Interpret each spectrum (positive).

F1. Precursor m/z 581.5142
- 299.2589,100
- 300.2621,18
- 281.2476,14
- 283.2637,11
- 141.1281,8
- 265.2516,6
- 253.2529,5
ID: Ion formula probably C36H69O5+. (p = 0.54). RT = 9.5 min.
Peak formulas, by exact mass: 299.2589: C18H35O3+ | 283.2637: C18H35O2+ | 281.2476: C18H33O2+ | 253.2529: C17H33O+ | 141.1281: C9H17O+

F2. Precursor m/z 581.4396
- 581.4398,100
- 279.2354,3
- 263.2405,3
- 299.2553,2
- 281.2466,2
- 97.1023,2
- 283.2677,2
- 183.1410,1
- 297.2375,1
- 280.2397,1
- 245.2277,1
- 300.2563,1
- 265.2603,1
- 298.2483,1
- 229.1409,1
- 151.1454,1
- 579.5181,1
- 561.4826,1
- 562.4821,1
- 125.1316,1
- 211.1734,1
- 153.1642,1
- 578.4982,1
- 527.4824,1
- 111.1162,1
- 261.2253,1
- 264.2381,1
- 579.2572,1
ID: The ion is C32H62NaO7+. This ion alone may not settle the call. RT = 9.2 min

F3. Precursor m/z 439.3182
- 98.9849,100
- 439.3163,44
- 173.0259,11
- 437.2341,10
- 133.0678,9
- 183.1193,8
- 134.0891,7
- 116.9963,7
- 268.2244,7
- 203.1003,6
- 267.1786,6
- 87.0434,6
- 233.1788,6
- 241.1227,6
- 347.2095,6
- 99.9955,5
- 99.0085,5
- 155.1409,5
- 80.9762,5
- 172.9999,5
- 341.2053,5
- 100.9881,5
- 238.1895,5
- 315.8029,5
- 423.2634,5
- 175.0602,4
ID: Ion formula probably C27H44NaO3+. This ion alone may not settle the call. (p = 0.80). RT = 9.2 min.
Peak formulas, by exact mass: 439.3163: C27H44NaO3+ (precursor) | 99.0085: C4H3O3+

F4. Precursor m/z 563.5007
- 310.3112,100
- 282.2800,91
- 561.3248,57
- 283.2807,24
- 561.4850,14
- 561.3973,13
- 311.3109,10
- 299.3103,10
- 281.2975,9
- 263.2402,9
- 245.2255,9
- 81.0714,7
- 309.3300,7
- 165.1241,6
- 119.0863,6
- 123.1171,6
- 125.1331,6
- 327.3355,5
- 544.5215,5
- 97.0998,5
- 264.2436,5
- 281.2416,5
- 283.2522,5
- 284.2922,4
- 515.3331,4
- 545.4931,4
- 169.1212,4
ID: Fragments with one fitting formula: 165.1241 C6H17N2O3+, 125.1331 C9H17+, 123.1171 C9H15+, 119.0863 C9H11+. No formula scored well. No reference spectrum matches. RT = 9.3 min

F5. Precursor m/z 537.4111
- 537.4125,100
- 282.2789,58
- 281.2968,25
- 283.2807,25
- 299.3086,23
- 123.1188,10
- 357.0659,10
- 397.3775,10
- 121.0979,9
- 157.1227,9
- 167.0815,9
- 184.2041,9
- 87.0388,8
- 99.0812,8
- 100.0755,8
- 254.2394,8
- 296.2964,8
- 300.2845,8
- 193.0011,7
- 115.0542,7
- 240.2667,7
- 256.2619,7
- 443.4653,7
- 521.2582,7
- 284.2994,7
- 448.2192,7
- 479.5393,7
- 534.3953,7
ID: Ion formula probably C30H58NaO6+. This ion alone may not settle the call. RT = 9.3 min

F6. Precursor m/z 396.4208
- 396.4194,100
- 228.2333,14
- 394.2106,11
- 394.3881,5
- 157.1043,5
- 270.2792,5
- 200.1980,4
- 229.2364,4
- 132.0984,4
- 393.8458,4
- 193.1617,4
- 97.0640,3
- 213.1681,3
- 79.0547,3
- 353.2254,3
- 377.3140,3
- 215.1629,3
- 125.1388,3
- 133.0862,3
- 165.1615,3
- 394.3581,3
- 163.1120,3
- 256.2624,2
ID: Ion formula probably C26H54NO+. RT = 9.4 min

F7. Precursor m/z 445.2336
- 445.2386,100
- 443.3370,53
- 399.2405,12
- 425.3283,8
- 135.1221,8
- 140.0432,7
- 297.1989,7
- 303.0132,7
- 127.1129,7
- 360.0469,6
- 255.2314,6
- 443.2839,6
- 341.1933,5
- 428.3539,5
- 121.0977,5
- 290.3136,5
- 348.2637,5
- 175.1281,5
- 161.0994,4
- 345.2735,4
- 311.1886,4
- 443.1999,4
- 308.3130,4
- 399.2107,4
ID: Fragments with one fitting formula: 127.1129 C8H15O+, 121.0977 C4H13N2O2+. No formula scored well. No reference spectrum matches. RT = 9.3 min

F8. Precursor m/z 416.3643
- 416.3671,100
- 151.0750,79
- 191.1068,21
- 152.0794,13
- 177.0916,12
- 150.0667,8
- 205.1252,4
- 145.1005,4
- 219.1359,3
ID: Tentative formulas, best first: C26H46N3O+ (44% of fragment height). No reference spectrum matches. RT = 9.4 min

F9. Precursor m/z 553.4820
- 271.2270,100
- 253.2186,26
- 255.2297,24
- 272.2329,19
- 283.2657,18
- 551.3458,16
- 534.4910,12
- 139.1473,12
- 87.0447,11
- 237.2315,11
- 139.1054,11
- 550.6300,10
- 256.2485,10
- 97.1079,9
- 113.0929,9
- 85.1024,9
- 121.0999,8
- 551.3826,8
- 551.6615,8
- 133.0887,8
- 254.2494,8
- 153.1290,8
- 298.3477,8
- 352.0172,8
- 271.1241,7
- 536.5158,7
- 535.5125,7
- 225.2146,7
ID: Ion formula probably C34H65O5+. RT = 9.1 min.
Peak formulas, by exact mass: 283.2657: C18H35O2+ | 271.2270: C16H31O3+ | 253.2186: C16H29O2+ | 153.1290: C10H17O+ | 87.0447: C4H7O2+ | 85.1024: C6H13+

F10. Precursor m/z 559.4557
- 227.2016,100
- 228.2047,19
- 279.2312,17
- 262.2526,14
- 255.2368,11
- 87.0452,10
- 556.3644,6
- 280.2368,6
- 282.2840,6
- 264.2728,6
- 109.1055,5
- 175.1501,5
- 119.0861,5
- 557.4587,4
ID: The ion is C32H63O7+. A better scan would help confirm this. (p = 0.91). RT = 9.2 min.
Peak formulas, by exact mass: 227.2016: C14H27O2+ | 119.0861: C9H11+ | 87.0452: C4H7O2+
Structure candidates for C32H62O7 [M+H]+, most likely first: CCCCCCCCCCCC(=O)OCCOCCOCCOCCOC(=O)CCCCCCCCCCC, p=0.25 | none of these, p=0.75

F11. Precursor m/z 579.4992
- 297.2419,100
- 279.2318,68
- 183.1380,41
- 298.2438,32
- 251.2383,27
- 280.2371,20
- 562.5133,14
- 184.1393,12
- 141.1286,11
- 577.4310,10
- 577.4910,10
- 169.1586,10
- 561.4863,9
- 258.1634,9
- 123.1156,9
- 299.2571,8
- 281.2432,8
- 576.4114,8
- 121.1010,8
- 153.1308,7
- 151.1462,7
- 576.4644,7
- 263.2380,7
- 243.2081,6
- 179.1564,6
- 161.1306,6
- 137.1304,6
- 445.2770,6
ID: Ion formula probably C36H67O5+. RT = 9.3 min

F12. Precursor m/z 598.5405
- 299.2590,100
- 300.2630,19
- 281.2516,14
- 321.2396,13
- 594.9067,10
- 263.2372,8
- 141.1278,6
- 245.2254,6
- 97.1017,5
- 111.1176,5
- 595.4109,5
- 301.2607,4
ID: Likely formula C36H68O5 ([M+NH4]+, ion C36H72NO5+). A better scan would help confirm this. (p = 0.91). RT = 9.5 min.
Peak formulas, by exact mass: 299.2590: C18H35O3+ | 263.2372: C18H31O+ | 141.1278: C9H17O+ | 111.1176: C8H15+ | 97.1017: C7H13+

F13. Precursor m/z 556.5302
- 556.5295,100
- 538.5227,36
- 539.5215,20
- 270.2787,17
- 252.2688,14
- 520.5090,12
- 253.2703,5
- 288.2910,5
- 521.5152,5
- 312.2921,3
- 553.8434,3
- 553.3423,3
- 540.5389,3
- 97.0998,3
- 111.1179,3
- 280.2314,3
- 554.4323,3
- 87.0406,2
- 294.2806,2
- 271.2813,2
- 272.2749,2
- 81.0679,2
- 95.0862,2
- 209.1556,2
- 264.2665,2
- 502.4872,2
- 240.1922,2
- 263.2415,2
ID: Likely formula C34H69NO4 ([M+H]+, ion C34H70NO4+). A better scan would help confirm this. (p = 0.83). RT = 9.3 min.
Peak formulas, by exact mass: 556.5295: C34H70NO4+ (precursor) | 538.5227: C34H68NO3+ | 520.5090: C34H66NO2+ | 502.4872: C30H64NO4+ | 312.2921: C19H38NO2+ | 294.2806: C19H36NO+ | 288.2910: C17H38NO2+ | 252.2688: C17H34N+ | 209.1556: C13H21O2+ | 111.1179: C8H15+ | 95.0862: C7H11+

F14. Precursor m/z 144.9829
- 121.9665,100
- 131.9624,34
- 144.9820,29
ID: Likely inorganic or metal-containing ion. (p = 0.80). RT = 9.2 min

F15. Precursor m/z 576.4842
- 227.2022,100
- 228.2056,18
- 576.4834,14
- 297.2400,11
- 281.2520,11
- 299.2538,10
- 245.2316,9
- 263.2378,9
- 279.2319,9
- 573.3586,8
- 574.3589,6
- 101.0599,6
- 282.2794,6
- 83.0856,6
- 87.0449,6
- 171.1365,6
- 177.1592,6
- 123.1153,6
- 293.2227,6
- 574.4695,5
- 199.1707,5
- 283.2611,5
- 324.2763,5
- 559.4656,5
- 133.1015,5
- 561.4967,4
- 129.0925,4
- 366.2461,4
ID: Ion formula probably C32H66NO7+. (p = 0.57). RT = 9.2 min.
Peak formulas, by exact mass: 576.4834: C32H66NO7+ (precursor) | 282.2794: C18H36NO+ | 279.2319: C18H31O2+ | 263.2378: C18H31O+ | 227.2022: C14H27O2+ | 199.1707: C12H23O2+ | 133.1015: C10H13+ | 129.0925: C7H13O2+ | 101.0599: C5H9O2+ | 87.0449: C4H7O2+ | 83.0856: C6H11+

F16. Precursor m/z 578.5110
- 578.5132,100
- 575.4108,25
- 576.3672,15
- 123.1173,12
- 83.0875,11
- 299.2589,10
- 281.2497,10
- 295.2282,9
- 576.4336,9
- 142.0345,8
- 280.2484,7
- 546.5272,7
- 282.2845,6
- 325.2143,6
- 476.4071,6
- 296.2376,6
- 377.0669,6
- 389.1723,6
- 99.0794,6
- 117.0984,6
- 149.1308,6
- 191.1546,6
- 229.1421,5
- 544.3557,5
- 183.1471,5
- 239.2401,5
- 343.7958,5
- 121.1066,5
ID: The ion is C34H69NNaO4+. This ion alone may not settle the call. RT = 9.5 min

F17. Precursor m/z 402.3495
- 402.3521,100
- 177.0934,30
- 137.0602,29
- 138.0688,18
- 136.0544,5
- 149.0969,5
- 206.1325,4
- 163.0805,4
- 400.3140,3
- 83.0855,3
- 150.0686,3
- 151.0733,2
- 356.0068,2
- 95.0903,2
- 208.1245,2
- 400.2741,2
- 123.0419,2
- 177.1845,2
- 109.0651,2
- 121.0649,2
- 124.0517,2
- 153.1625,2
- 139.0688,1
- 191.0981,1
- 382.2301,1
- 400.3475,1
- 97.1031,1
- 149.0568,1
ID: Fragments with one fitting formula: 149.0969 C10H13O+, 83.0855 C6H11+. No formula scored well. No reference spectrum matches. RT = 9.2 min

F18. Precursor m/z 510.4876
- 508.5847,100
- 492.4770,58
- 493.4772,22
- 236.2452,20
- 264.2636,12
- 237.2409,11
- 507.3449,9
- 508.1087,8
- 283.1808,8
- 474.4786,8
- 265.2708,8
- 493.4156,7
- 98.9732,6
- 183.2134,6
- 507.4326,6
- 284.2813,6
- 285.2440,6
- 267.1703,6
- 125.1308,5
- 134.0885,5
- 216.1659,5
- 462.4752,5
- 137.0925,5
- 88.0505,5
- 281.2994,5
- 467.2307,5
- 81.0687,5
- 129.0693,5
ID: Ion formula probably C32H64NO3+. Much of the strong signal is not assigned to this ion. RT = 9.3 min

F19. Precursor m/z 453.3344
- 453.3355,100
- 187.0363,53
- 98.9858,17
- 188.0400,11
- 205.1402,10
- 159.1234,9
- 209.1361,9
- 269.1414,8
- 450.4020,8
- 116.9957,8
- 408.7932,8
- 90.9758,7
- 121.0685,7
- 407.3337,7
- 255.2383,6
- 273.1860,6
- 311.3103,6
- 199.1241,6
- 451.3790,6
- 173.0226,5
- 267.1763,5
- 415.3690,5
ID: Ion formula probably C30H45O3+. A better scan would help confirm this. RT = 9.3 min

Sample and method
Source: Homo sapiens
MS platform: maXis
Study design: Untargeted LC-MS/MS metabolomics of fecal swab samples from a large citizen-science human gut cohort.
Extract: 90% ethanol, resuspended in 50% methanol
Material: feces
Clinical group: healthy
Title: AmericanGut3K dataset
